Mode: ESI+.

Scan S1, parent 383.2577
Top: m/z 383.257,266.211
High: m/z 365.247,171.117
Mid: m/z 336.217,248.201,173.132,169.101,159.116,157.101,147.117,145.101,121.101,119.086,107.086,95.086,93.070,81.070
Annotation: Ion formula C25H35O3+; adduct and structure open. Retention 4.2 min.
Assigned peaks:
  81.070 C6H9+
  93.070 C7H9+
  95.086 C7H11+
  107.086 C8H11+
  119.086 C9H11+
  121.101 C9H13+
  145.101 C11H13+
  147.117 C11H15+
  157.101 C12H13+
  159.116 C12H15+
  169.101 C13H13+
  171.117 C13H15+
  173.132 C13H17+
  365.247 C25H33O2+ loss of H2O
  383.257 C25H35O3+ (precursor)

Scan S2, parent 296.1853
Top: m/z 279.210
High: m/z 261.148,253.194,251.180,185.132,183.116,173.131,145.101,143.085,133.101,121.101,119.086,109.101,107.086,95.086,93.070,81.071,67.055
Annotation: Ion formula C16H26NO4+; adduct and structure open. Retention 4.3 min.
Assigned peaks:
  67.055 C5H7+
  81.071 C6H9+
  93.070 C7H9+
  95.086 C7H11+
  107.086 C8H11+ loss of C8H15NO4
  109.101 C8H13+ loss of C8H13NO4
  119.086 C9H11+ loss of C7H15NO4
  121.101 C9H13+ loss of C7H13NO4
  133.101 C10H13+ loss of C6H13NO4
  143.085 C11H11+ loss of C5H15NO4
  145.101 C11H13+ loss of C5H13NO4
  183.116 C14H15+ loss of C2H11NO4
  185.132 C14H17+ loss of C2H9NO4
  261.148 C16H21O3+ loss of H2O + NH3

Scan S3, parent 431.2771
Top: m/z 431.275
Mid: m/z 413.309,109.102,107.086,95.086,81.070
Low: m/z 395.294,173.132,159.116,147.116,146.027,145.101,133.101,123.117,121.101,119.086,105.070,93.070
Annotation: Ion formula C24H40NaO5+; adduct and structure open. This scan alone may not settle the call. Retention 4.3 min.
Assigned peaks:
  81.070 C6H9+
  93.070 C7H9+
  95.086 C7H11+
  105.070 C8H9+
  107.086 C8H11+
  109.102 C8H13+
  119.086 C9H11+
  121.101 C9H13+
  123.117 C9H15+
  133.101 C10H13+
  145.101 C11H13+
  147.116 C11H15+
  159.116 C12H15+
  173.132 C13H17+
  431.275 C24H40NaO5+ (precursor)

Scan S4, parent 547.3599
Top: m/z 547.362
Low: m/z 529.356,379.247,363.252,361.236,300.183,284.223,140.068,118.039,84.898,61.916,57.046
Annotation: Tentative composition C30H52NaO7+. Retention 4.2 min.

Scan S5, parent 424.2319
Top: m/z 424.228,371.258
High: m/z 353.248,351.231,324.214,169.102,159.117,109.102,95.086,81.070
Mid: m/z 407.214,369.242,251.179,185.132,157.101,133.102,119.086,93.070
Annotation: By mass alone: 169.102 C13H13+, 159.117 C12H15+, 157.101 C12H13+, 133.102 C10H13+, 119.086 C9H11+, 109.102 C8H13+, 95.086 C7H11+, 93.070 C7H9+, 81.070 C6H9+. Formula: undetermined. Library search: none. Retention 4.3 min.

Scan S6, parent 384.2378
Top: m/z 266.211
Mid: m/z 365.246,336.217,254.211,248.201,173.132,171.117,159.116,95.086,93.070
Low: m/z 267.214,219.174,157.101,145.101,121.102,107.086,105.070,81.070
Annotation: Tentative composition C20H34NO6+. Retention 4.2 min.
Assigned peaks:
  81.070 C6H9+
  93.070 C7H9+
  95.086 C7H11+
  105.070 C8H9+
  107.086 C8H11+
  121.102 C9H13+
  145.101 C11H13+
  157.101 C12H13+
  159.116 C12H15+
  171.117 C13H15+
  173.132 C13H17+
  219.174 C15H23O+ loss of C5H11NO5
  248.201 C16H26NO+ loss of C4H8O5
  254.211 C15H28NO2+ loss of C5H6O4
  266.211 C16H28NO2+ loss of C4H6O4
  336.217 C19H30NO4+ loss of CH4O2

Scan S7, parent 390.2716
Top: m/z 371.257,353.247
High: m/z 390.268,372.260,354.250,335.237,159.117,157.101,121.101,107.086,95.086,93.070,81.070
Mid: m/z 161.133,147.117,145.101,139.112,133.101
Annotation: [M+H-2H2O]+ of C24H40O6; probably CC(CCC(=O)O)C1CCC2C3C(O)C(O)C4CC(O)CCC4(C)C3CC(O)C12C or a near isomer. What was isolated is the M+1 isotope of that ion. Retention 4.2 min.

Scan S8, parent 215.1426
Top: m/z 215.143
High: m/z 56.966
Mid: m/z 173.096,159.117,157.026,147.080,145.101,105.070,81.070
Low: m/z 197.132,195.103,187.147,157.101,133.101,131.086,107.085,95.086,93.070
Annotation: Precursor loses H2O to 197.132, CO to 187.147, C3H6 to 173.096, C5H8 to 147.080. By mass alone: 159.117 C12H15+, 157.101 C12H13+, 145.101 C11H13+, 133.101 C10H13+, 131.086 C10H11+, 107.085 C8H11+, 105.070 C8H9+, 95.086 C7H11+, 93.070 C7H9+, 81.070 C6H9+. Formula: undetermined. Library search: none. Retention 4.3 min.

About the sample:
Source: Rattus norvegicus
Instrument: Q Exactive
Study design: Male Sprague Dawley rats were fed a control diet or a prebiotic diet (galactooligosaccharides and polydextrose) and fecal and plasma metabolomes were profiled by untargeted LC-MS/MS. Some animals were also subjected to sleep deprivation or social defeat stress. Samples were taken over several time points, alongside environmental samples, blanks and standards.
Time: time point 4
Sleep: ad libitum
Method: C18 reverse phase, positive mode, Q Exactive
Material: feces
Strain: Sprague Dawley
Latitude and longitude as deposited: 42.06 N, 87.67 W
Treatment: prebiotic diet (GOS and polydextrose)
Extract: methanol-water methanol-water (1:1)
Study: ONR Primary - Stool and Plasma
Repository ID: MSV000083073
